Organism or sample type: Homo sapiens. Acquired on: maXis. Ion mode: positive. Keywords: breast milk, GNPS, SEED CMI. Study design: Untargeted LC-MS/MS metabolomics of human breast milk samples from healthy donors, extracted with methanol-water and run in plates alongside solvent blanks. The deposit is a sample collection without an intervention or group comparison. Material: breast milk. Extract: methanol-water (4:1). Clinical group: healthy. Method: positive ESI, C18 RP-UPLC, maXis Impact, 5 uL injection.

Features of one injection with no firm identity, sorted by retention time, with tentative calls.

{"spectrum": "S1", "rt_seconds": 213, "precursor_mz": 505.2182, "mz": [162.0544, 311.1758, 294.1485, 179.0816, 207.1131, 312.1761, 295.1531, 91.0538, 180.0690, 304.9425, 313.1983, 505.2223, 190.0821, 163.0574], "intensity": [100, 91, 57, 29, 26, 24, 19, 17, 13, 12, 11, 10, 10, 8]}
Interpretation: Tentatively CC(CCc1ccccc1)NCC(OC1OC(C(=O)O)C(O)C(O)C1O)c1ccc(O)c(C(N)=O)c1 or a related isomer (C25H32N2O9, [M+H]+). Likely class: Organooxygen compounds.
Ranked candidates for C25H32N2O9 [M+H]+: CC(CCc1ccccc1)NCC(OC1OC(C(=O)O)C(O)C(O)C1O)c1ccc(O)c(C(N)=O)c1, p=0.52; other, p=0.48
Peak assignments: 91.0538 = C7H7+; 162.0544 = C9H8NO2+; 179.0816 = C9H11N2O2+; 207.1131 = C11H15N2O2+; 294.1485 = C19H20NO2+; 311.1758 = C19H23N2O2+; 505.2223 = precursor

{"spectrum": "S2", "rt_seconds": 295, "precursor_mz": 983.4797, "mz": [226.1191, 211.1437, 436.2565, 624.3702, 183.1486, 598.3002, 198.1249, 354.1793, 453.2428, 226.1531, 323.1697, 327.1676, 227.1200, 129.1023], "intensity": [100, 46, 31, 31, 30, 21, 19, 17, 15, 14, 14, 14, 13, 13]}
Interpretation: Fragments with one fitting formula: 129.1023 C6H13N2O+.

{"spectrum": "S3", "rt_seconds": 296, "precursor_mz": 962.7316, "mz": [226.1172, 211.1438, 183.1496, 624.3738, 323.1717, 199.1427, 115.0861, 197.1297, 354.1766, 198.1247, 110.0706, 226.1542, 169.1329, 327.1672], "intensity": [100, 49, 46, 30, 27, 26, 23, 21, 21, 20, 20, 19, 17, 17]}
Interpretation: Fragments with one fitting formula: 115.0861 C5H11N2O+, 110.0706 C5H8N3+. Commonly read as 110.0706 (histidine immonium), though other structures fit.

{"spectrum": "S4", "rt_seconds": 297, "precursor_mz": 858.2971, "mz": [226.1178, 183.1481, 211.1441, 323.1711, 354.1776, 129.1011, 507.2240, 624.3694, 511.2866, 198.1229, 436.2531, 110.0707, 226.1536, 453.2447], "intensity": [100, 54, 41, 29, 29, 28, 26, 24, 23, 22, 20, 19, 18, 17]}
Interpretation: Fragments with one fitting formula: 110.0707 C5H8N3+. Commonly read as 110.0707 (histidine immonium), though other structures fit.

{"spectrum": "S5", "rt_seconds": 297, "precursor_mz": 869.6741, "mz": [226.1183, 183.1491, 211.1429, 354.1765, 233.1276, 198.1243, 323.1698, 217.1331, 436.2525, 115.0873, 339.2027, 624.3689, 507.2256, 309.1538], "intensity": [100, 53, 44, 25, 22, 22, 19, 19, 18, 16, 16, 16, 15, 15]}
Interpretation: No confident match or formula.

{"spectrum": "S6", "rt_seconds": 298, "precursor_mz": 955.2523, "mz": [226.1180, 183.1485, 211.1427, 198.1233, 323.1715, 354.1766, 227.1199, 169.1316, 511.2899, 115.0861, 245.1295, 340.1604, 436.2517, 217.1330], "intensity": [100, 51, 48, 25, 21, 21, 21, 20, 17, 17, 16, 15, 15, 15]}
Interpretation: Fragments with one fitting formula: 115.0861 C5H11N2O+.

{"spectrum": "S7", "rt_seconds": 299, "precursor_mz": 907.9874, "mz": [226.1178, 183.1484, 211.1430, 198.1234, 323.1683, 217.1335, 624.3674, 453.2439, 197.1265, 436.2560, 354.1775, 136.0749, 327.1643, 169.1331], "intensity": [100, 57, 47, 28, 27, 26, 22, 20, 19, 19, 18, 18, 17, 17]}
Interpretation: Fragments with one fitting formula: 169.1331 C9H17N2O+.

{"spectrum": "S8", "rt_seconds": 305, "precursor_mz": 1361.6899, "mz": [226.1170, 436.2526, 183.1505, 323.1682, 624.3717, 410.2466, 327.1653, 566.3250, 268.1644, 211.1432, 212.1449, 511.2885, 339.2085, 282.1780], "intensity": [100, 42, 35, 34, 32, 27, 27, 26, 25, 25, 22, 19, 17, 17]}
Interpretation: Unassigned.

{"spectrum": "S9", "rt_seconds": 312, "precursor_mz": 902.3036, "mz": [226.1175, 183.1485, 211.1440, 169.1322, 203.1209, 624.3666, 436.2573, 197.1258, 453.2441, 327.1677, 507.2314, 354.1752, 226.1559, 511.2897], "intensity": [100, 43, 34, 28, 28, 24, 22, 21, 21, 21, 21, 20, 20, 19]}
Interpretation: Unknown.

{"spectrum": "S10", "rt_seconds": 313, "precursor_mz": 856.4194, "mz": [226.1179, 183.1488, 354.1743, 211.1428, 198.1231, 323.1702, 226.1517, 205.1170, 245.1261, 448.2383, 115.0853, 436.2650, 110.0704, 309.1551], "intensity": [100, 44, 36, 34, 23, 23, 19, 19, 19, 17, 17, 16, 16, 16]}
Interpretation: Fragments with one fitting formula: 110.0704 C5H8N3+. Commonly read as 110.0704 (histidine immonium), though other structures fit.
